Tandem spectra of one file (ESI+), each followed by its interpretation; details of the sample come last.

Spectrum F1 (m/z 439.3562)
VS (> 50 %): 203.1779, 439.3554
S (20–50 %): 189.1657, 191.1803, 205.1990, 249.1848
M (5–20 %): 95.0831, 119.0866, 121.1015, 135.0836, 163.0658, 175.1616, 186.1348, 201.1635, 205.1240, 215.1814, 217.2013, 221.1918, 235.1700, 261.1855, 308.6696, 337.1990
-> Composition C30H47O2+; not identified further. Eluted at 562 s.

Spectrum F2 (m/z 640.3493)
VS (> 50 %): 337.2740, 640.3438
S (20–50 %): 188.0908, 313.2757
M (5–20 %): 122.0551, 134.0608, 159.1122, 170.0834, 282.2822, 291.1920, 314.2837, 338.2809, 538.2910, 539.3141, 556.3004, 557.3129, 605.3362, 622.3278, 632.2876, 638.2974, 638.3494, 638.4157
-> Tentatively Hexosyl LPE 18:2, CCCCCC=CCC=CCCCCCCCC(=O)OC(CO)COP(=O)(O)OCCNC1OC(CO)C(O)C(O)C1O or a related isomer (C29H54NO12P, [M+H]+). This scan alone may not settle the call. Eluted at 420 s.
Peak assignments: 134.0608 C8H8NO+; 313.2757 C19H37O3+; 314.2837 C22H36N+; 337.2740 C21H37O3+; 338.2809 C17H41NO3P+; 557.3129 C28H48NO8P+•; 605.3362 C29H52NO10P+•; 640.3438 precursor
Chance of each structure for C29H54NO12P [M+H]+: Hexosyl LPE 18:2, CCCCCC=CCC=CCCCCCCCC(=O)OC(CO)COP(=O)(O)OCCNC1OC(CO)C(O)C(O)C1O, p=22%; CCCCCC=CCC=CCCCCCCCC(=O)OC(CO)COP(=O)(O)OCCNCC1(O)OCC(O)C(O)C1O, p=15%; CCCCCC=CCC=CCCCCCCCC(=O)OCC(O)COP(=O)(O)OCCNCC1(O)OCC(O)C(O)C1O, p=11%; other, p=52%

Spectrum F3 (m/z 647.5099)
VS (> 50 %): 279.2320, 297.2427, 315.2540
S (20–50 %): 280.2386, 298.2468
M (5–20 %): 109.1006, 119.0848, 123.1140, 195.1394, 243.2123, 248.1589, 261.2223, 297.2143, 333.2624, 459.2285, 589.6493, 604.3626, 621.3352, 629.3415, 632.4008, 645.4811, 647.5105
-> Best ion formula, uncertain: C36H71O9+. Eluted at 414 s.
Peak assignments: 109.1006 C8H13+; 119.0848 C9H11+; 195.1394 C12H19O2+; 243.2123 C18H27+; 261.2223 C18H29O+; 279.2320 C18H31O2+; 297.2427 C18H33O3+; 315.2540 C18H35O4+; 333.2624 C18H37O5+; 647.5105 precursor
Chance of each structure for C36H70O9 [M+H]+: O=C(O)CCCCCCCC(O)C(O)CCCCCCCCOC(=O)CCCCCCCC(O)C(O)CCCCCCCCO, p=20%; other, p=80%

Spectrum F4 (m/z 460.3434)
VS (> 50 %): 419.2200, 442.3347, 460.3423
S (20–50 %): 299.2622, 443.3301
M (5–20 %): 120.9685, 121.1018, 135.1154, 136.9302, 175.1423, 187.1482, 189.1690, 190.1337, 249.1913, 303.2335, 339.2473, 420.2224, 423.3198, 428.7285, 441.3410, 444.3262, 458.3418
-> Composition C28H46NO4+; not identified further. Eluted at 420 s.

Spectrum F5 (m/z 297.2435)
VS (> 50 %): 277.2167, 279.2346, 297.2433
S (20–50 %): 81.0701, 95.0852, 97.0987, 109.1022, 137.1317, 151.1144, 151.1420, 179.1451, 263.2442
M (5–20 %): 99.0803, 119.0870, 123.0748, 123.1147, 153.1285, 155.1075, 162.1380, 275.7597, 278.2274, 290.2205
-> Composition C18H33O3+; not identified further. Eluted at 473 s.

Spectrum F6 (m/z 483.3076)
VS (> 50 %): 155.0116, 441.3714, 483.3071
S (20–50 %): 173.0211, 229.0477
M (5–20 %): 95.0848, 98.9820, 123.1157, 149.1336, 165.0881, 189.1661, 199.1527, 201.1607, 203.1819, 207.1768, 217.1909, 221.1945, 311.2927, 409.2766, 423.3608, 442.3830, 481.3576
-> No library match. No confident formula. Small ions: 149.1336 C11H17+, 95.0848 C7H11+. Eluted at 520 s.

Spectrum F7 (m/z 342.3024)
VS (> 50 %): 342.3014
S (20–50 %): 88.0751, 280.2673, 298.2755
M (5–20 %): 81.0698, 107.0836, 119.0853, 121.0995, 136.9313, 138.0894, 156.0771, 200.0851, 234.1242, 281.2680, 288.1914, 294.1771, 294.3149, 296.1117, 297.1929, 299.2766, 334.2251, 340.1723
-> Composition C20H40NO3+; not identified further. This scan alone may not settle the call. Eluted at 418 s.

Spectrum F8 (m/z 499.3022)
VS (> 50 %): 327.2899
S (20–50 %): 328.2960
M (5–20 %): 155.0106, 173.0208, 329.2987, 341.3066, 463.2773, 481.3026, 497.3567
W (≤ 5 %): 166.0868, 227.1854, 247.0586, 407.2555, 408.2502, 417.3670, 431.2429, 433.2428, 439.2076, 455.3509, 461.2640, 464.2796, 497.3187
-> A weak lead: LPG 17:0, C23H47O9P, [M+H]+. Eluted at 500 s.
Peak assignments: 155.0106 C3H8O5P+; 173.0208 C3H10O6P+; 327.2899 C20H39O3+; 341.3066 C21H41O3+

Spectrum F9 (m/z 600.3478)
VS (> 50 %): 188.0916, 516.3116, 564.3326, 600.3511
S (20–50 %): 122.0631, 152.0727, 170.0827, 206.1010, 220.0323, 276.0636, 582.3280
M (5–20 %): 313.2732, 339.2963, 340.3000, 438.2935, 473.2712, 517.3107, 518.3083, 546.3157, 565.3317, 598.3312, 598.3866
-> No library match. No confident formula. Losses from the precursor: 3 H2O to 546.3157, C6H10O5 to 438.2935. Eluted at 446 s.

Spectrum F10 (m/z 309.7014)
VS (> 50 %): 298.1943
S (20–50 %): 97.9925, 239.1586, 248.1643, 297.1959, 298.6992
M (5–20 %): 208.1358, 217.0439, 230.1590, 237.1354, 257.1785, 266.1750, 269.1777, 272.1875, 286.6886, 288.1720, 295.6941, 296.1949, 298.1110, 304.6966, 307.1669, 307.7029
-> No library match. No confident formula. Eluted at 529 s.

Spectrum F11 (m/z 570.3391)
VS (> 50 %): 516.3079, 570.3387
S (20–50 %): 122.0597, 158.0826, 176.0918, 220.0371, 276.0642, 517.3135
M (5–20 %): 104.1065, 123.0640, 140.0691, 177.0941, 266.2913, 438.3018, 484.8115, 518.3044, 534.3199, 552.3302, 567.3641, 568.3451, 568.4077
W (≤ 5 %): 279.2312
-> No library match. No confident formula. Losses from the precursor: H2O to 552.3302, 2 H2O to 534.3199, 3 H2O to 516.3079. Small ions: 104.1065 C5H14NO+. Eluted at 456 s.

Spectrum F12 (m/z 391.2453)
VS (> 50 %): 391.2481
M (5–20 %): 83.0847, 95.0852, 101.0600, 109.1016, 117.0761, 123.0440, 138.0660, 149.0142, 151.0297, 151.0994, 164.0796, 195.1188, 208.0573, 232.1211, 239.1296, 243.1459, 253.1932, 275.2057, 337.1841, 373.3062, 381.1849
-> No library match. No confident formula. Small ions: 138.0660 C6H8N3O+, 109.1016 C8H13+, 101.0600 C5H9O2+, 95.0852 C7H11+, 83.0847 C6H11+. Eluted at 550 s.

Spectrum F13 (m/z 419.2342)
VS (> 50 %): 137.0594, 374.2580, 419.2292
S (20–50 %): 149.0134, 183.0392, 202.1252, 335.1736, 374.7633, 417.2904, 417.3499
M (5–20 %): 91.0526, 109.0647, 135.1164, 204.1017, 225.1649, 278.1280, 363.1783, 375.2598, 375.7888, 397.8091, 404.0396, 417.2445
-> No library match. No confident formula. Small ions: 135.1164 C10H15+. Eluted at 537 s.

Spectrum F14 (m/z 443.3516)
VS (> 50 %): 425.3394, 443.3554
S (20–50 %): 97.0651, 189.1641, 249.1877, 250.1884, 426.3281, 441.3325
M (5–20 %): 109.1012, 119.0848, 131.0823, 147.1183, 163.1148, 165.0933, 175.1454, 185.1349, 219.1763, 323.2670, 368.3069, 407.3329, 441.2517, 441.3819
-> Best ion formula, uncertain: C29H47O3+. Eluted at 455 s.

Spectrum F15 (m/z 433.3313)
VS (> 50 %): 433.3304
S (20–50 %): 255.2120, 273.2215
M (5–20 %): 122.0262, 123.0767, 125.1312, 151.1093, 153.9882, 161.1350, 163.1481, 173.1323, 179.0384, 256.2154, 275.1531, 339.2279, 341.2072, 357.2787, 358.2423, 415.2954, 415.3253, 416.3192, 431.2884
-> Composition C27H45O4+; not identified further. Eluted at 493 s.

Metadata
Sample origin: Mus musculus
Acquired on: maXis
Time: 6 months
Material: feces
Treatment: normal chow diet
Method: reverse phase C18, ESI positive, maXis Impact HD
Genotype: Cd8a knockout
Health: NASH, CD8KO
Extract: ethanol-water (9:1)
Antibiotics: none
Strain: C57Bl/6
Title: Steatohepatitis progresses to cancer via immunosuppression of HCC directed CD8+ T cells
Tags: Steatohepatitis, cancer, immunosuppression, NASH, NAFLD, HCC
